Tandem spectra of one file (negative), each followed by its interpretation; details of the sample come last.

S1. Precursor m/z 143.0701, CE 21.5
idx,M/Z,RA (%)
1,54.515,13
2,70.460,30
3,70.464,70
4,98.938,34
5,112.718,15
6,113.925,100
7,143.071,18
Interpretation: Likely inorganic or metal-containing ion. (p = 0.80) The spectrum may be mixed. tR 1408 s.

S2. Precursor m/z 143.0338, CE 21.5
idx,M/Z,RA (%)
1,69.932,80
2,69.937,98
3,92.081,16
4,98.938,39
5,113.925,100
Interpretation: Likely inorganic or metal-containing ion. This scan alone may not settle the call. (p = 0.78) The spectrum may be mixed. tR 1408 s.

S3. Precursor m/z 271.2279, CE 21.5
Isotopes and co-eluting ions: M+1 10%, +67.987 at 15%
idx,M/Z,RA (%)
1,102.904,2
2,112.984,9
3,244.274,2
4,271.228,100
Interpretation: Best ion formula, uncertain: C16H31O3-. tR 1409 s.

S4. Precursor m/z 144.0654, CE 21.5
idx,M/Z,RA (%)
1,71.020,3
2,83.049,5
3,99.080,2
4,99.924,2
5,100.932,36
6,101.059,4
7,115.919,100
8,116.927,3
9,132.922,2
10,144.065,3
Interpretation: Likely inorganic or metal-containing ion. (p = 0.80). tR 1409 s.

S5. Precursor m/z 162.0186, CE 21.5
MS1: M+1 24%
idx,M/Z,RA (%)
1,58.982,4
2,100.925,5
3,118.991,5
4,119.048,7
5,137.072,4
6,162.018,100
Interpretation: Likely inorganic or metal-containing ion. This scan alone may not settle the call. (p = 0.78). tR 1410 s.

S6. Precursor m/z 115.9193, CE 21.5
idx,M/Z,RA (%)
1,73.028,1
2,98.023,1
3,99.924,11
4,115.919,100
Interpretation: Likely inorganic or metal-containing ion. (p = 0.80). tR 1411 s.

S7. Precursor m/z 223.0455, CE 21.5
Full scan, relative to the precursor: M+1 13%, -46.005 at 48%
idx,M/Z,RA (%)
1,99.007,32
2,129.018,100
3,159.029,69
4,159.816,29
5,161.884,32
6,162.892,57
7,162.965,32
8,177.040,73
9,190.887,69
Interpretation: Likely inorganic or metal-containing ion. (p = 0.80). tR 1418 s.

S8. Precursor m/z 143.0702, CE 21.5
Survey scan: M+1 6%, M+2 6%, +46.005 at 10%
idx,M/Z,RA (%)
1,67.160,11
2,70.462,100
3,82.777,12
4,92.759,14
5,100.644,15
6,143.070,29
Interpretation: Likely inorganic or metal-containing ion. This scan alone may not settle the call. (p = 0.78). tR 1419 s.

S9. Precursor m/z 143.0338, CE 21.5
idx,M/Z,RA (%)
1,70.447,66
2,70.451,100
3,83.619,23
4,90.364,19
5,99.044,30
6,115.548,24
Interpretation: Likely inorganic or metal-containing ion. This scan alone may not settle the call. (p = 0.78) The spectrum may be mixed. tR 1419 s.

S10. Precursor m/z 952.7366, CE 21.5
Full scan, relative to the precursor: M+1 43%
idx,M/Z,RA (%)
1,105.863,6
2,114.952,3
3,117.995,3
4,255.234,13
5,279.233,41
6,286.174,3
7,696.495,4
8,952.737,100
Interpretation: Likely formula C55H104NO9P ([M-H]-, ion C55H103NO9P-). Class: Glycerophospholipids. (p = 0.95). tR 1420 s.
Annotated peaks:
  m/z 255.234 C16H31O2-
  m/z 279.233 C18H31O2-
  m/z 696.495 C39H71NO7P-
  m/z 952.737 C55H103NO9P- (precursor)
Ranked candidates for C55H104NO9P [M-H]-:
  CCCCCC=CCC=CCCCCCCCC(=O)OCC(COP(=O)(O)OCCNC(=O)CCCCCCCCCCCCCCC)OC(=O)CCCCCCCCCCCCCCC, p=0.19
  CCCCCCC=CC=CCCCCCCCC(=O)OC(COC(=O)CCCCCCCCCCCCCCC)COP(=O)(O)OCCNC(=O)CCCCCCCCCCCCCCC, p=0.18
  CCCCCC=CCC=CCCCCCCCC(=O)OCC(COP(=O)(O)OCCNC(=O)CCCCCCCCCCCCCCCCC)OC(=O)CCCCCCCCCCCCC, p=0.04
  something else, p=0.59

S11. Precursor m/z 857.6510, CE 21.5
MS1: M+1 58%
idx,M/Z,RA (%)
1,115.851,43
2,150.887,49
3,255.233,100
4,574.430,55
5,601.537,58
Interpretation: Best ion formula, uncertain: C52H89O9-. tR 1420 s.

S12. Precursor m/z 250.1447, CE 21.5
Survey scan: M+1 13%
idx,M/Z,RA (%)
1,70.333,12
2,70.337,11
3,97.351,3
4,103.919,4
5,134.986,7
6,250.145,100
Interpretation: Likely inorganic or metal-containing ion. This scan alone may not settle the call. (p = 0.78). tR 1421 s.

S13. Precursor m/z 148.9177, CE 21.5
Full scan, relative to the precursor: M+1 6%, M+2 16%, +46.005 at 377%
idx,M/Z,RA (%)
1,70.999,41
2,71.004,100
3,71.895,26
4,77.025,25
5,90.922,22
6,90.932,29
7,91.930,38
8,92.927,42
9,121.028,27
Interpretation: Likely inorganic or metal-containing ion. This scan alone may not settle the call. (p = 0.78). tR 1421 s.

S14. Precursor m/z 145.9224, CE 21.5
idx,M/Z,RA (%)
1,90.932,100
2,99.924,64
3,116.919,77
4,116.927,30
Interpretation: Likely inorganic or metal-containing ion. (p = 0.80) The spectrum may be mixed. tR 1421 s.

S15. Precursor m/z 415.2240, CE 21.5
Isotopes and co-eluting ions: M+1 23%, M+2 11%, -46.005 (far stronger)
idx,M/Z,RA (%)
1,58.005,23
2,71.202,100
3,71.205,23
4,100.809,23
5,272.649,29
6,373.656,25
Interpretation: Best ion formula, uncertain: C23H31N2O5-. This scan alone may not settle the call. Some main peaks are unassigned, so the spectrum may be mixed. tR 1422 s.

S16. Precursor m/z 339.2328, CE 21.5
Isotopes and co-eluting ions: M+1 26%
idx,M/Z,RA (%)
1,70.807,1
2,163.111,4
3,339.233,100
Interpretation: Ion formula C23H31O2-; adduct and structure open. This scan alone may not settle the call. tR 1423 s.

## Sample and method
Source: Solanum lycopersicum
Acquired on: Thermo Q Exactive Plus Orbitrap
Run details: extract: isopropanol/chloroform/methanol lipid extraction; strain: Moneymaker; material: roots; method: C30 reversed phase, negative mode; treatment: hypoxia (48 h waterlogging); chromatography: Reversed phase; Thermo Accucore C30 (150 x 2.1mm,2.6um)
Study: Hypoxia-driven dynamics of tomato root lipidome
